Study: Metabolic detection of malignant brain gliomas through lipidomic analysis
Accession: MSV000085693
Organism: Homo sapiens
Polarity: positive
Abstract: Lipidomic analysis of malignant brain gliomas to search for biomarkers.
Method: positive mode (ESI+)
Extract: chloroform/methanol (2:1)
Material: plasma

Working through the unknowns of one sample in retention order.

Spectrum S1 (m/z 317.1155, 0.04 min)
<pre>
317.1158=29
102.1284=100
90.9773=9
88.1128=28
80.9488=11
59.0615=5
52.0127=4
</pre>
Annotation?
Fragments with one fitting formula: 102.1284 C6H16N+, 88.1128 C5H14N+. No confident formula. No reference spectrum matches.

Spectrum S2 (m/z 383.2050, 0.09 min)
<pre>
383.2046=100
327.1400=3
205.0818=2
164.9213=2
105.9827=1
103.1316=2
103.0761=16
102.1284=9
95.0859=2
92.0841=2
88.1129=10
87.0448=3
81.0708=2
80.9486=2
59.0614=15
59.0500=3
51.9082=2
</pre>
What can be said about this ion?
Ion formula C18H32NaO7+; adduct and structure open. This ion alone may not settle the call.

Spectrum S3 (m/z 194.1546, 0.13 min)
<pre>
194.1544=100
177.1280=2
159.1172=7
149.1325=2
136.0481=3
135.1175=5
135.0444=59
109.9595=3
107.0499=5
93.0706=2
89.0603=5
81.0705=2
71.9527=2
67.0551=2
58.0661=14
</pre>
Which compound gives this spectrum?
Ion C12H20NO+, likely [M+H]+ of C12H19NO; structure open.

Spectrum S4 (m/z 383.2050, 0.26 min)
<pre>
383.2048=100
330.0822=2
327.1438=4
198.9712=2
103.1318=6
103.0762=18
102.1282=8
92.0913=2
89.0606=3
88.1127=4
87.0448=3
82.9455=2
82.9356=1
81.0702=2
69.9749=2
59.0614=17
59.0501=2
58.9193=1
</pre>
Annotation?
[M+Na]+ of C18H32O7; best candidate, uncertain: Tributyl citrate, CCCCOC(=O)CC(O)(CC(=O)OCCCC)C(=O)OCCCC.

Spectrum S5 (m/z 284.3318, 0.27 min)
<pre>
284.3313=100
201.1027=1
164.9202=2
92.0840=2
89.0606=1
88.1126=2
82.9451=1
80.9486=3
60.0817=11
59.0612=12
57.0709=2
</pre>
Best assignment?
Ion formula C19H42N+; adduct and structure open.

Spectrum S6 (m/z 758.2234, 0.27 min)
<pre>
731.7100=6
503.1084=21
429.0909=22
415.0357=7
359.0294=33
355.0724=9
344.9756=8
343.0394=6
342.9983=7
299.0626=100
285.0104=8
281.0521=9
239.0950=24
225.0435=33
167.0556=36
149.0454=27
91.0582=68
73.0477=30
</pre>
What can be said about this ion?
Reads as siloxane background ion.

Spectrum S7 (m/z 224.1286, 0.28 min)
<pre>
224.1284=68 "C12H18NO3+ precursor"
183.0921=6
165.0549=34 "C9H9O3+ loss of C3H9N"
156.0110=7
149.0234=7
138.9847=6
138.0008=7
121.0654=22 "C8H9O+ loss of C4H9NO2"
113.9640=9
102.1284=100
101.9506=5
93.0706=41 "C7H9+ loss of C5H9NO3"
91.0552=7 "C7H7+ loss of C5H11NO3"
88.1128=21 "C5H14N+ loss of C7H4O3"
79.0550=11 "C6H7+ loss of C6H11NO3"
73.0291=7 "C3H5O2+ loss of C9H13NO"
60.0816=12 "C3H10N+ loss of C9H8O3"
58.0660=10 "C3H8N+ loss of C9H10O3"
</pre>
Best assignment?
Ion formula C12H18NO3+; adduct and structure open.

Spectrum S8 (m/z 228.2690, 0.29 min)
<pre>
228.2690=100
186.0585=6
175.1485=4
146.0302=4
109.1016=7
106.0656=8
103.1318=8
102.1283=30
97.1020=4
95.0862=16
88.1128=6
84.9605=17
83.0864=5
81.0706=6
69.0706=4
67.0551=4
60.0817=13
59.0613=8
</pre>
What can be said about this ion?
Ion formula C15H34N+; adduct and structure open.

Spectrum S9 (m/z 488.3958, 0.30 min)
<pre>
486.8273=5
328.2580=8
327.2535=100 "C19H35O4+ loss of C8H19NO2"
127.1120=40 "C8H15O+"
109.1017=8 "C8H13+"
102.1285=17
80.9480=4
67.0550=4 "C5H7+"
59.0612=4
57.0707=55 "C4H9+"
</pre>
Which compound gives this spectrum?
Best ion formula, uncertain: C27H54NO6+.

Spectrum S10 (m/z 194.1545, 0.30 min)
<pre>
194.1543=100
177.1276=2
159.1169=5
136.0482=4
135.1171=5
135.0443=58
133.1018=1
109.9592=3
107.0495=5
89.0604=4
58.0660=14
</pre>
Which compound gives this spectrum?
Ion C12H20NO+, likely [M+H]+ of C12H19NO; structure open.

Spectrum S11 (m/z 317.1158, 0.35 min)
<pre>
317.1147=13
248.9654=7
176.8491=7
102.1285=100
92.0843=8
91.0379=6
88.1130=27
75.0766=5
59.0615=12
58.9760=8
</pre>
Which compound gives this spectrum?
Fragments with one fitting formula: 102.1285 C6H16N+, 88.1130 C5H14N+. No confident formula. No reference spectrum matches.

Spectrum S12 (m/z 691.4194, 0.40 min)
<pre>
595.9700=2
414.2703=13
413.2672=100 "C24H38NaO4+"
301.1414=58 "C16H22NaO4+"
189.0157=3
</pre>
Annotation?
Ion C40H60NaO8+, likely [M+Na]+ of C40H60O8; structure open.

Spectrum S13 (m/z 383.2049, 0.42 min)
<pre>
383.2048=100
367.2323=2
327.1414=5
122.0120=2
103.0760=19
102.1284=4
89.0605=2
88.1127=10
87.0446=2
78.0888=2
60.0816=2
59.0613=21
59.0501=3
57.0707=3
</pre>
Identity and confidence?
Best ion formula, uncertain: C18H32NaO7+.

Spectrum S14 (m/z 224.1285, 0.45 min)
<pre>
224.1285=73 "C12H18NO3+ precursor"
183.0926=9
165.0550=41 "C9H9O3+ loss of C3H9N"
156.0113=10
149.0244=8
141.9588=5
138.0009=6
121.0653=17 "C8H9O+ loss of C4H9NO2"
113.9642=9
102.1284=100
101.9504=5
93.0706=41 "C7H9+ loss of C5H9NO3"
91.0552=5 "C7H7+ loss of C5H11NO3"
88.1129=22 "C5H14N+ loss of C7H4O3"
79.0551=15 "C6H7+ loss of C6H11NO3"
73.0293=5 "C3H5O2+ loss of C9H13NO"
60.0818=12 "C3H10N+ loss of C9H8O3"
58.0661=13 "C3H8N+ loss of C9H10O3"
</pre>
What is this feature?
Ion formula C12H18NO3+; adduct and structure open.

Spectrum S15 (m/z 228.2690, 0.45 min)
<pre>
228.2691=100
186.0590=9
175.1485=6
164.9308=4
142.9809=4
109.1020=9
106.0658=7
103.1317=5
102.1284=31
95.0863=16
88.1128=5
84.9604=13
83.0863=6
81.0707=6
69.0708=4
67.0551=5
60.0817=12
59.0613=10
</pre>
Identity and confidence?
Ion formula C15H34N+; adduct and structure open.

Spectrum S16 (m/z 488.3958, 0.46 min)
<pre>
363.8387=4
328.2581=9
327.2534=100 "C19H35O4+ loss of C8H19NO2"
305.0864=4
127.1122=29 "C8H15O+"
109.1019=14 "C8H13+"
102.1283=8
92.0846=4
57.0708=57 "C4H9+"
51.0310=3
</pre>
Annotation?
Best ion formula, uncertain: C27H54NO6+.

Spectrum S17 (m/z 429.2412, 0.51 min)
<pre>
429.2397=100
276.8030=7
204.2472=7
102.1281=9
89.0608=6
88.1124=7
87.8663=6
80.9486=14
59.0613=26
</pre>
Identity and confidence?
Fragments with one fitting formula: 102.1281 C6H16N+, 89.0608 C4H9O2+, 88.1124 C5H14N+, 59.0613 C2H7N2+. No confident formula. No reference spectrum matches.

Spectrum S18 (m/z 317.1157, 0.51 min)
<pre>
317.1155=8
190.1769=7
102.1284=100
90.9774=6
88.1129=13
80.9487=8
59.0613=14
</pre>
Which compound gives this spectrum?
Fragments with one fitting formula: 102.1284 C6H16N+, 88.1129 C5H14N+, 59.0613 C2H7N2+. No confident formula. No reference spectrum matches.

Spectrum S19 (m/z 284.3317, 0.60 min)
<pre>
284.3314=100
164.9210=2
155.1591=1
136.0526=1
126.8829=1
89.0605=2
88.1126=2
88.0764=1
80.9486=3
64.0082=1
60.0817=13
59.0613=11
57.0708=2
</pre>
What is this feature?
Tentatively cetrimonium, CCCCCCCCCCCCCCCC[N+](C)(C)C or a related isomer (C19H42N, [M]+).

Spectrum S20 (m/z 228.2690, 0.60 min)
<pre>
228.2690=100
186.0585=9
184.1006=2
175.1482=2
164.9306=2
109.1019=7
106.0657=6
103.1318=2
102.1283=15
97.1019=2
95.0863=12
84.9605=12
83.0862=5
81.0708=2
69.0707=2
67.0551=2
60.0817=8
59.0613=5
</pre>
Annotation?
Ion formula C15H34N+; adduct and structure open.

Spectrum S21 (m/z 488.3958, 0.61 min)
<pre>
350.0383=4
328.2555=9
327.2541=100 "C19H35O4+ loss of C8H19NO2"
196.1820=4
127.1122=43 "C8H15O+"
109.1021=6 "C8H13+"
57.0708=63 "C4H9+"
</pre>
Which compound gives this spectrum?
Best ion formula, uncertain: C27H54NO6+.

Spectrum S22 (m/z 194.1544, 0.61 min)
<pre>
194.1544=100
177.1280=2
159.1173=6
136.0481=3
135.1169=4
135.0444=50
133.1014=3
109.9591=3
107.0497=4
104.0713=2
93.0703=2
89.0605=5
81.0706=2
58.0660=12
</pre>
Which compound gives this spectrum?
Ion C12H20NO+, likely [M+H]+ of C12H19NO; structure open.

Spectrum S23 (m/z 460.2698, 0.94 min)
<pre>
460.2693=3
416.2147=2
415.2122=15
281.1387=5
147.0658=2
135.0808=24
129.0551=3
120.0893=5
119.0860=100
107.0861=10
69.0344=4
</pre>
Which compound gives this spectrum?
Precursor loses C2H7N to 415.2122. Ranked ion formulas (unconfirmed): C26H38NO6+ 0.84. If C26H38NO6+: peaks explained: 415.2122 C24H31O6+, 281.1387 C15H21O5+, 135.0808 C9H11O+, 119.0860 C9H11+, 107.0861 C8H11+, 69.0344 C4H5O+. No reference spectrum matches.

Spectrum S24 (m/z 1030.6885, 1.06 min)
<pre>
1030.6910=35 "C51H100NO19+ precursor"
1013.6624=7
309.1918=3
283.1754=4 "C12H27O7+ (piece *OCCOCCOCCOCCOCCOCCO)"
273.2215=3
221.1387=6 "C10H21O5+ (piece *CCOCCOCCOCCOCCO)"
219.1229=5 "C10H19O5+"
177.1124=22 "C8H17O4+ (piece *CCOCCOCCOCCO)"
175.0970=12 "C8H15O4+"
147.0810=3
133.0863=61 "C6H13O3+ (piece *CCOCCOCCO)"
131.0707=13 "C6H11O3+"
121.0652=3
117.0915=3
89.0604=100 "C4H9O2+ (piece *CCOCCO)"
87.0448=55 "C4H7O2+"
85.1019=4
73.0293=3
</pre>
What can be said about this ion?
Likely CCCCCCCCCc1ccc(OCCOCCOCCOCCOCCOCCOCCOCCOCCOCCOCCOCCOCCOCCOCCOCCOCCOCCO)cc1 (C51H96O19, [M+NH4]+).
Ranked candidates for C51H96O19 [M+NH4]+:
- CCCCCCCCCc1ccc(OCCOCCOCCOCCOCCOCCOCCOCCOCCOCCOCCOCCOCCOCCOCCOCCOCCOCCO)cc1 (0.72)
- none of these (0.28)

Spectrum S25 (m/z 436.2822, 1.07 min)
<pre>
436.2831=100 "C21H43NO6P+ precursor"
377.2099=12 "C18H34O6P+ loss of C3H9N"
303.1194=3
197.1902=2
184.0736=6 "C5H15NO4P+"
181.0267=5 "C5H10O5P+"
163.0157=24 "C5H8O4P+"
137.0003=2
125.0003=19 "C2H6O4P+"
95.0861=4 "C7H11+"
88.1127=3
86.0972=74 "C5H12N+"
81.0706=3
71.0864=4 "C5H11+"
71.0738=6
57.0708=4 "C4H9+"
</pre>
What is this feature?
Best ion formula, uncertain: C21H43NO6P+. This ion alone may not settle the call.
